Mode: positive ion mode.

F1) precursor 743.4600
227.127 100 C12H19O4+
125.096 74
189.112 53 C9H17O4+
97.101 44 C7H13+
107.085 27 C8H11+
83.086 25 C6H11+
109.101 22 C8H13+
95.085 21 C7H11+
67.054 20 C5H7+
153.091 19 C9H13O2+
81.070 18 C6H9+
93.070 17 C7H9+
123.080 17
415.232 17 C21H35O8+
397.221 16 C21H33O7+
245.137 15 C12H21O5+
275.199 14 C18H27O2+
228.131 13
55.055 13 C4H7+
149.096 13
111.080 13 C7H11O+
171.104 13
135.081 13
193.122 13 C12H17O2+
121.101 12
293.210 12 C18H29O3+
133.101 12 C10H13+
59.049 11 C3H7O+
-> Ion formula probably C39H67O13+. This ion alone may not settle the call. Elutes at 5.1 min.

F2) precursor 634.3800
227.127 100 C12H19O4+
125.096 80
97.101 50 C7H13+
189.112 48 C9H17O4+
213.112 44 C11H17O4+
83.086 35 C6H11+
89.060 33 C4H9O2+
429.248 31 C22H37O8+
107.085 27 C8H11+
111.080 26 C7H11O+
383.206 24 C20H31O7+
133.086 23 C6H13O3+
175.099 21
81.070 20 C6H9+
153.091 20 C9H13O2+
95.085 19 C7H11+
93.070 17 C7H9+
67.054 17 C5H7+
109.101 17 C8H13+
135.080 17
401.216 16 C20H33O8+
171.104 15
443.264 15 C23H39O8+
447.346 14 C28H47O4+
245.142 14
139.075 14 C8H11O2+
55.055 14 C4H7+
228.131 14
-> Ion formula probably C31H56NO12+. Elutes at 5.1 min.

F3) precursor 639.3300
125.096 100
227.131 67
95.085 62 C7H11+
107.085 58 C8H11+
109.101 52 C8H13+
81.070 51 C6H9+
93.070 50 C7H9+
97.101 50 C7H13+
89.060 49 C4H9O2+
121.101 43
149.096 39
123.080 39
153.091 37 C9H13O2+
111.080 37 C7H11O+
331.188 37
83.086 36 C6H11+
145.101 35 C11H13+
135.117 34 C10H15+
151.112 34 C10H15O+
109.065 34 C7H9O+
67.055 32 C5H7+
135.081 32
133.101 31 C10H13+
99.044 30 C5H7O2+
447.347 30
167.106 29 C10H15O2+
189.114 29
147.117 28 C11H15+
-> Ion formula probably C31H52NaO12+. Elutes at 5.1 min.

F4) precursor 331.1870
331.187 100 C18H28NaO4+ precursor
119.086 14 C9H11+
149.060 12 C9H9O2+
95.086 11 C7H11+
81.070 9 C6H9+
57.070 9 C4H9+
71.086 7 C5H11+
109.101 7 C8H13+
83.086 7 C6H11+
97.101 6 C7H13+
69.070 5 C5H9+
313.274 4
93.070 4 C7H9+
67.055 4 C5H7+
107.086 3 C8H11+
85.101 3 C6H13+
121.103 3
125.096 3
171.014 3
147.117 3 C11H15+
135.119 3
109.066 3 C7H9O+
133.103 3
111.081 2 C7H11O+
55.055 2 C4H7+
85.066 2 C5H9O+
155.108 2
137.098 2
-> Tentatively 2-(2-heptoxyethoxy)ethyl benzoate, CCCCCCCOCCOCCOC(=O)c1ccccc1 (C18H28O4, [M+Na]+). A better scan would help confirm this. Elutes at 5.1 min.
Structure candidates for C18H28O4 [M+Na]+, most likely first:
  2-(2-heptoxyethoxy)ethyl benzoate, CCCCCCCOCCOCCOC(=O)c1ccccc1 0.50
  not listed 0.50

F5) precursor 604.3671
227.128 100 C12H19O4+
125.096 65
189.112 43 C9H17O4+
245.138 38 C12H21O5+
97.101 31 C7H13+
109.101 26 C8H13+
95.085 21 C7H11+
107.085 21 C8H11+
67.054 16 C5H7+
81.070 15 C6H9+
228.131 15
93.070 14 C7H9+
133.101 14 C10H13+
253.143 13 C14H21O4+
83.085 13 C6H11+
151.112 12 C10H15O+
155.107 12 C9H15O2+
59.050 11 C3H7O+
569.330 11 C30H49O10+
171.101 11 C9H15O3+
399.236 10 C21H35O7+
55.055 10 C4H7+
99.080 10 C6H11O+
121.101 9
163.112 9 C11H15O+
135.080 9
153.091 9 C9H13O2+
137.096 8 C9H13O+
-> Ion formula probably C30H54NO11+. Elutes at 5.1 min.

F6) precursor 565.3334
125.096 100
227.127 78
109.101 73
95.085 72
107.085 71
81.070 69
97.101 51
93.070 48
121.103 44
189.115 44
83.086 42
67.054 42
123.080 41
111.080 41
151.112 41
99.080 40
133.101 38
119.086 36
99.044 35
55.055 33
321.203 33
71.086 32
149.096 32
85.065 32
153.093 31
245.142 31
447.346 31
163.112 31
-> Fragments with one fitting formula: 133.101 C10H13+, 119.086 C9H11+, 109.101 C8H13+, 107.085 C8H11+, 97.101 C7H13+, 95.085 C7H11+, 93.070 C7H9+, 83.086 C6H11+, 81.070 C6H9+, 71.086 C5H11+, 67.054 C5H7+, 55.055 C4H7+. No formula scored well. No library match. Elutes at 5.1 min.

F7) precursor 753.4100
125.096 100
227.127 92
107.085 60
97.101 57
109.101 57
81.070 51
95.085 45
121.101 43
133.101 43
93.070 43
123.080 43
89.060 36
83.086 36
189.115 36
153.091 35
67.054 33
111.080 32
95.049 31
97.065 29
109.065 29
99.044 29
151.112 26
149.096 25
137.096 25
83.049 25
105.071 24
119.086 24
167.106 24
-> Fragments with one fitting formula: 133.101 C10H13+, 119.086 C9H11+, 109.101 C8H13+, 107.085 C8H11+, 105.071 C8H9+, 97.101 C7H13+, 95.085 C7H11+, 93.070 C7H9+, 89.060 C4H9O2+, 83.086 C6H11+, 81.070 C6H9+, 67.054 C5H7+. Commonly read as 89.060 (polyethylene glycol unit), though other structures fit. No formula scored well. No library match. Elutes at 5.1 min.

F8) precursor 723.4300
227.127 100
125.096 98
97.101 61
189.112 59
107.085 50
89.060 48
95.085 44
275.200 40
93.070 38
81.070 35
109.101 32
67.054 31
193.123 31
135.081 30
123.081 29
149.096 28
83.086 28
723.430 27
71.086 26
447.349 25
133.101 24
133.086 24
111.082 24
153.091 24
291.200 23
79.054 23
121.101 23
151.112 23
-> Fragments with one fitting formula: 133.101 C10H13+, 111.082 C7H11O+, 109.101 C8H13+, 107.085 C8H11+, 97.101 C7H13+, 95.085 C7H11+, 93.070 C7H9+, 89.060 C4H9O2+, 83.086 C6H11+, 81.070 C6H9+, 79.054 C6H7+, 71.086 C5H11+, 67.054 C5H7+. Commonly read as 89.060 (polyethylene glycol unit), though other structures fit. Formula candidates: C39H63O12+ 0.17. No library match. Elutes at 5.1 min.

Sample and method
Species: Homo sapiens
MS platform: Q Exactive
Preparation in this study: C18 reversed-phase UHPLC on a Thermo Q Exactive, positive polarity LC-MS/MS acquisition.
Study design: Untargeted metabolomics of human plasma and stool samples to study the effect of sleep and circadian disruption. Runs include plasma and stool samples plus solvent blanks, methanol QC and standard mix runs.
Material: feces
Method: C18 RP-UHPLC, positive mode, Q Exactive
Title: ONR HumanStudy
